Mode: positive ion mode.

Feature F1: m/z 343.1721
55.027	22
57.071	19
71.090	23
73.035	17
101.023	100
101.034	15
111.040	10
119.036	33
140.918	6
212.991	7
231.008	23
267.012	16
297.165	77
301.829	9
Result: Candidate ion formulas, none certain: C12H27N2O9+ 0.14. Fragments with one fitting formula: 101.034 C3H5N2O2+, 101.023 C4H5O3+, 57.071 C4H9+. RT = 21.2 min

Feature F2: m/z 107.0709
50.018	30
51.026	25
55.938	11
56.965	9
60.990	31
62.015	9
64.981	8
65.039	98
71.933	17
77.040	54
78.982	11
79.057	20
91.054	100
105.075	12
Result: Tentative composition C4H11O3+. The call may need more than this one scan. Some main peaks are unassigned, so the spectrum may be mixed. RT = 21.2 min

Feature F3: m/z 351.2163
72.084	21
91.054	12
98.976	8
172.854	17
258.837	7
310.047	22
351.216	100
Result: Tentative composition C18H32NaO5+. This ion alone may not settle the call. RT = 21.2 min

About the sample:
Source given for the study: vinegar
MS platform: Agilent 5977B,  TripleTOF5600
Sample: material: commercial vinegar
Study: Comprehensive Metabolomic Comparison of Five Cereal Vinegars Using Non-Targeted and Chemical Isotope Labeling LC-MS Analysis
